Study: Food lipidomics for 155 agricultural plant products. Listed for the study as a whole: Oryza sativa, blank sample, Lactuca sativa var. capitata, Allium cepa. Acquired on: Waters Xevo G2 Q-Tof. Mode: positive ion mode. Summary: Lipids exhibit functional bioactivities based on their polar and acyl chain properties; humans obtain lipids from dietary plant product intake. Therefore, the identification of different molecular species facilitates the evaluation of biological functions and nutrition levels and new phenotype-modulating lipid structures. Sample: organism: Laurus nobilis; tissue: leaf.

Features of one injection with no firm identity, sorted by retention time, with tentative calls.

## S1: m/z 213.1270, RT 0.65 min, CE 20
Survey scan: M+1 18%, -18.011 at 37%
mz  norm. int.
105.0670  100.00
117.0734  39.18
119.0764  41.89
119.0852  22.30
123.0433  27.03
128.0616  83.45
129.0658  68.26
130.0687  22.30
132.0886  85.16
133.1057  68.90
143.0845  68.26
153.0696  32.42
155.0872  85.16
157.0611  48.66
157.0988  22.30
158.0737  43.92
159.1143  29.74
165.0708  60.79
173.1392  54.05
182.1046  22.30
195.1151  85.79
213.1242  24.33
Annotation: Ion formula C15H17O+; adduct and structure open. Some main peaks are unassigned, so the spectrum may be mixed.

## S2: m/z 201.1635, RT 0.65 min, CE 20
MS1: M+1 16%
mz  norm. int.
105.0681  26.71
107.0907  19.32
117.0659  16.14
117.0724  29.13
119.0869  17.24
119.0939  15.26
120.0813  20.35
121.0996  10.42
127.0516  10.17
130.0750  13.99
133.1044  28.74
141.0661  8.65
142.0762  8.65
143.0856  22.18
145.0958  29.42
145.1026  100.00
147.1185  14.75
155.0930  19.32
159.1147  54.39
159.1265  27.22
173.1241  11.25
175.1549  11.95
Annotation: Neutral losses: C4H8 to 145.1026. Fragments with one fitting formula: 143.0856 C11H11+.

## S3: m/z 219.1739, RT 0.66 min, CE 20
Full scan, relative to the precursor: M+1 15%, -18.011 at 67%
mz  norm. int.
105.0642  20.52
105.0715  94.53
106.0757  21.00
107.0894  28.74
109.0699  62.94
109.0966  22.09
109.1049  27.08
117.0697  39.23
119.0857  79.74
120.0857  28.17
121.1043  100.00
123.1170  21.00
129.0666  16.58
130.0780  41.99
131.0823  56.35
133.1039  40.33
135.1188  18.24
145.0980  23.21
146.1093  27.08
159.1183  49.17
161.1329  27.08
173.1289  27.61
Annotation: Ion formula C15H23O+; adduct and structure open. Some main peaks are unassigned, so the spectrum may be mixed.

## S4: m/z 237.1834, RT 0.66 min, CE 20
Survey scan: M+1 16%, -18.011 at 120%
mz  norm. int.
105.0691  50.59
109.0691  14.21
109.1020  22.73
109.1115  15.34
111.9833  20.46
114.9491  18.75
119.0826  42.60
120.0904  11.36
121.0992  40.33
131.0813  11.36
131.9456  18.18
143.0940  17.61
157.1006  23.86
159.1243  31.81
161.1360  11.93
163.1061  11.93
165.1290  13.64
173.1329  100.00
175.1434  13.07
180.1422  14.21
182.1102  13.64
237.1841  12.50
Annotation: Ion formula C15H25O2+; adduct and structure open. Some main peaks are unassigned, so the spectrum may be mixed.

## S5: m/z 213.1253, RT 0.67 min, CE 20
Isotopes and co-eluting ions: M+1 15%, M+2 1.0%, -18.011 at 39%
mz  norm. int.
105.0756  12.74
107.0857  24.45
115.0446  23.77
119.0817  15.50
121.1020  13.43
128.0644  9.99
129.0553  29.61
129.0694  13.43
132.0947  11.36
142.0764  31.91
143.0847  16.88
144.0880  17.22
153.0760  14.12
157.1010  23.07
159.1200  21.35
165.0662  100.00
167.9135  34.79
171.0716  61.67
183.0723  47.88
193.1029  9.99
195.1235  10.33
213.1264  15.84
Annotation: Ion formula C15H17O+; adduct and structure open. This scan alone may not settle the call. Some main peaks are unassigned, so the spectrum may be mixed.

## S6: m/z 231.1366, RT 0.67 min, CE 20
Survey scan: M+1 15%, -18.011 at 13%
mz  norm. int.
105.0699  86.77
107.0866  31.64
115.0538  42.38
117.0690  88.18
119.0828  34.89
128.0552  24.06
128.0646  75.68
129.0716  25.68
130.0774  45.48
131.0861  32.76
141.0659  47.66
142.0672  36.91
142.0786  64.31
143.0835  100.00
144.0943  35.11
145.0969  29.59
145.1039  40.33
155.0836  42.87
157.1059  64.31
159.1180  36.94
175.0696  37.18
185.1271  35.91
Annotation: Ion formula C15H19O2+; adduct and structure open. Some main peaks are unassigned, so the spectrum may be mixed.

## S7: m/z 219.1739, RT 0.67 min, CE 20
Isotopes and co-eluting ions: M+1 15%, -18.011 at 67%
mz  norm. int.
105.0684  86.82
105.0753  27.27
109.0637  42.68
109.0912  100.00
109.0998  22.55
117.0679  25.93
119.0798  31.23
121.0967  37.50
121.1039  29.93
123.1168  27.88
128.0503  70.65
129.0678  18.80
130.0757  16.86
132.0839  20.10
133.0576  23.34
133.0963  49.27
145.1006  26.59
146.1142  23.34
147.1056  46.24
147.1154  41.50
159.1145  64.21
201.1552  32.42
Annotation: Ion formula probably C15H23O+. Some main peaks are unassigned, so the spectrum may be mixed.

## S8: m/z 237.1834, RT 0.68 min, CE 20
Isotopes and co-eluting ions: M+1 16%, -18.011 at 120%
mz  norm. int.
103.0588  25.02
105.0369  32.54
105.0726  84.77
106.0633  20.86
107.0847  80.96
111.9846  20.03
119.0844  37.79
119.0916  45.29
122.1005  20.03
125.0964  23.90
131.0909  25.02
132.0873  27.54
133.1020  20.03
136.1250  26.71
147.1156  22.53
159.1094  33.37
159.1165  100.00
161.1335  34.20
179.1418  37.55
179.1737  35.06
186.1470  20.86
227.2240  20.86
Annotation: Ion formula C15H25O2+; adduct and structure open. Some main peaks are unassigned, so the spectrum may be mixed.

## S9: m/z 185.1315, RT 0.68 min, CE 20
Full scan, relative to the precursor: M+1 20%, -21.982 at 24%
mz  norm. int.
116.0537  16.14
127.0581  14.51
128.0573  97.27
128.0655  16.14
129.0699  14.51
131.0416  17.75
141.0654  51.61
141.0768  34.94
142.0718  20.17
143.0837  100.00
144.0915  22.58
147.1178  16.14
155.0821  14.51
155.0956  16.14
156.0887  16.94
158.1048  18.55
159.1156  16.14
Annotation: Ion formula probably C14H17+. Some main peaks are unassigned, so the spectrum may be mixed.

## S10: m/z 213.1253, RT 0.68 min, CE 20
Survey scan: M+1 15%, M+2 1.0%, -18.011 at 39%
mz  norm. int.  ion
103.0541  100.00  C8H7+
105.0737  10.57
119.0840  10.61
119.0926  23.79
121.0638  13.00  C8H9O+
128.0622  28.64  C10H8+•
128.0736  12.12
129.0693  46.70  C10H9+
131.0442  6.17
131.0857  15.64  C10H11+
142.0854  9.69
143.0751  8.59
152.0611  14.54  C12H8+•
155.0784  7.93
155.0912  6.17
157.1014  46.34  C12H13+
159.1152  18.07
167.0837  12.56
178.0808  12.34
179.0866  12.34  C14H11+
180.0943  6.83
187.1064  7.05
Annotation: Ion formula probably C15H17O+.

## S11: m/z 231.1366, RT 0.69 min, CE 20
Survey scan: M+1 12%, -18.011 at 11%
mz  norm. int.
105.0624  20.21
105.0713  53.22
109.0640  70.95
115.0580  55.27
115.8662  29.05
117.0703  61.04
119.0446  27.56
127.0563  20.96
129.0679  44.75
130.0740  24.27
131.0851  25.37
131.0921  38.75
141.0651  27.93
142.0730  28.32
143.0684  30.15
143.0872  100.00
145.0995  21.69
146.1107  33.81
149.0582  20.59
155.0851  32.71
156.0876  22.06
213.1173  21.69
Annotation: Ion formula C15H19O2+; adduct and structure open. Some main peaks are unassigned, so the spectrum may be mixed.

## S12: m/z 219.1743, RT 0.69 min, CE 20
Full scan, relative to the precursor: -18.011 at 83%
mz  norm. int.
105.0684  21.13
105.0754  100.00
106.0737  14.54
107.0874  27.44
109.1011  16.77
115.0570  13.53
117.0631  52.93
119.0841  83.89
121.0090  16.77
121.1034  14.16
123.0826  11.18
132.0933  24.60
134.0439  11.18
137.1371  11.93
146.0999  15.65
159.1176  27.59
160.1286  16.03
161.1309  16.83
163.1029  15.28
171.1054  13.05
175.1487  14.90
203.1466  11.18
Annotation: Ion formula C15H23O+; adduct and structure open. This scan alone may not settle the call. Some main peaks are unassigned, so the spectrum may be mixed.

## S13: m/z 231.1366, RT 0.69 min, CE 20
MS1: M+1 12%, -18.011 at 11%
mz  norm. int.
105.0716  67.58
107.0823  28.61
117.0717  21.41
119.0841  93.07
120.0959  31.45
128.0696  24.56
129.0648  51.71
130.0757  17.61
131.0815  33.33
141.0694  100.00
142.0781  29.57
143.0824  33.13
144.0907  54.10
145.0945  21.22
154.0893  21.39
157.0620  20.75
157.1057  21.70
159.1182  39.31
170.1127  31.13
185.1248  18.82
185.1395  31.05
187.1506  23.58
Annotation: Ion formula C15H19O2+; adduct and structure open. Some main peaks are unassigned, so the spectrum may be mixed.

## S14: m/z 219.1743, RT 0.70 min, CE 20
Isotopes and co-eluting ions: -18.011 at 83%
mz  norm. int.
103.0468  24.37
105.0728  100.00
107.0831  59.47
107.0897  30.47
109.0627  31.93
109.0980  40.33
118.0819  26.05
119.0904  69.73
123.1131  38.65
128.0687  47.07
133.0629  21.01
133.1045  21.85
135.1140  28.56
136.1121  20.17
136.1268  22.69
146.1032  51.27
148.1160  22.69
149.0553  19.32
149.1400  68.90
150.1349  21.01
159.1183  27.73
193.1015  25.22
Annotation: Ion formula C15H23O+; adduct and structure open. This scan alone may not settle the call. Some main peaks are unassigned, so the spectrum may be mixed.

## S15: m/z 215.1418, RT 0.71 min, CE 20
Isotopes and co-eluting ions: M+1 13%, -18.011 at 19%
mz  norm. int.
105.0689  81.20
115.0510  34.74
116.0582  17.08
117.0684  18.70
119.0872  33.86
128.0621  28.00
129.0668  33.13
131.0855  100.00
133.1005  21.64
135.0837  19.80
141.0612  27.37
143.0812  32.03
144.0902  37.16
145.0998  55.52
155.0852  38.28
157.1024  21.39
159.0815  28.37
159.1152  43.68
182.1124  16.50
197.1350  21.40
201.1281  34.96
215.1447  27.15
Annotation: Ion formula C15H19O+; adduct and structure open.

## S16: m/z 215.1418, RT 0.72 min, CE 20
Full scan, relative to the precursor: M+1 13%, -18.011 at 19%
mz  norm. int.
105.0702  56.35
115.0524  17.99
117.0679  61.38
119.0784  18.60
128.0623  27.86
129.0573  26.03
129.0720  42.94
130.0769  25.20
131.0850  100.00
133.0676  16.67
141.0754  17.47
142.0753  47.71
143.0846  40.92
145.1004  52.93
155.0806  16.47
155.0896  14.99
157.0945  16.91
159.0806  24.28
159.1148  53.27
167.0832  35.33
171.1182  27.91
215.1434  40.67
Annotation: Ion formula C15H19O+; adduct and structure open. This scan alone may not settle the call. Some main peaks are unassigned, so the spectrum may be mixed.

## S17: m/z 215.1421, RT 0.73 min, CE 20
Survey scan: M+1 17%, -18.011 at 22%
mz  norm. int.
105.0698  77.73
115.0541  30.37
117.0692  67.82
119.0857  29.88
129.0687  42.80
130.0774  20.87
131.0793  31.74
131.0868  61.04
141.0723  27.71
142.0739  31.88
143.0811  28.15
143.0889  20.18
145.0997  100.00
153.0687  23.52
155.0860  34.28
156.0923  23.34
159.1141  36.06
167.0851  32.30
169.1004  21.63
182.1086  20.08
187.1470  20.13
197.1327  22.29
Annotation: [M+H-H2O]+ of C15H20O2; best candidate, uncertain: C=C1C(=O)OC2CC3(C)CCCC(=C)C3CC12.

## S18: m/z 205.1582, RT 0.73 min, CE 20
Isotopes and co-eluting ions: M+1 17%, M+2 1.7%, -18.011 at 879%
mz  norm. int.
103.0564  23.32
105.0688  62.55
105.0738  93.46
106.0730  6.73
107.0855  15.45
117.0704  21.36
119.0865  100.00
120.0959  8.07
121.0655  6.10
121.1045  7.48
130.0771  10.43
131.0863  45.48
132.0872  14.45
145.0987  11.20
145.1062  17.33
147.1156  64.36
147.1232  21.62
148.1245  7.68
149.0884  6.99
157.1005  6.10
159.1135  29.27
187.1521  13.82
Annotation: Ion formula C14H21O+; adduct and structure open. Another ion of the same compound would help confirm this.

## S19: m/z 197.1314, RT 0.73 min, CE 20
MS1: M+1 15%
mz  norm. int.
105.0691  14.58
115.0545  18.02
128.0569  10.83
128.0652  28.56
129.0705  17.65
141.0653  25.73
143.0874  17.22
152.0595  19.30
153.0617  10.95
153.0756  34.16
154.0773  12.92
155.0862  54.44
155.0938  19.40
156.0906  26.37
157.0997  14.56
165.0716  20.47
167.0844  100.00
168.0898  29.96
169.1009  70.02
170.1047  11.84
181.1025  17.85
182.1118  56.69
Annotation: Ion formula C15H17+; adduct and structure open.

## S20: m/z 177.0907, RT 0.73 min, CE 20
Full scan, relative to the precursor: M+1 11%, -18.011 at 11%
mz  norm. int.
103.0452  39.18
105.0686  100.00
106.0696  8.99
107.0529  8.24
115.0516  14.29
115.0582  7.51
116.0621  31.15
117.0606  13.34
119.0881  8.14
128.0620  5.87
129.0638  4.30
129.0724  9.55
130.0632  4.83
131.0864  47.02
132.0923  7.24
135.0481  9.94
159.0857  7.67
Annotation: Ion formula C11H13O2+; adduct and structure open. This scan alone may not settle the call.

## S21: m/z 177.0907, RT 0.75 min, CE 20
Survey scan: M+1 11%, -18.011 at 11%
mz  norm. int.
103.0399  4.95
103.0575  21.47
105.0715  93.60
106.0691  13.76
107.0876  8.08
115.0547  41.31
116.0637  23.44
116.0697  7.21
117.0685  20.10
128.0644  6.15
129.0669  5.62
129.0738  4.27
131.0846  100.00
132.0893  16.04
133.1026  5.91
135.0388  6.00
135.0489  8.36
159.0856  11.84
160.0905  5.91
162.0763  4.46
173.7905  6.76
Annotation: Ion formula C11H13O2+; adduct and structure open. This scan alone may not settle the call. Some main peaks are unassigned, so the spectrum may be mixed.

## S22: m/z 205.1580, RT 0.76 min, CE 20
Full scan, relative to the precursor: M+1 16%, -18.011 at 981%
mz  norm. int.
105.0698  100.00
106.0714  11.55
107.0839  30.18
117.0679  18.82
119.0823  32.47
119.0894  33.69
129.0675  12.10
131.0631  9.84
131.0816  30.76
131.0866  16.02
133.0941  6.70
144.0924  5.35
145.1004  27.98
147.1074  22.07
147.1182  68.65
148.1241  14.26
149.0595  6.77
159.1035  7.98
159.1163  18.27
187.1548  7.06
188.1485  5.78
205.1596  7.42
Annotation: Ion formula C14H21O+; adduct and structure open. Another ion of the same compound would help confirm this.
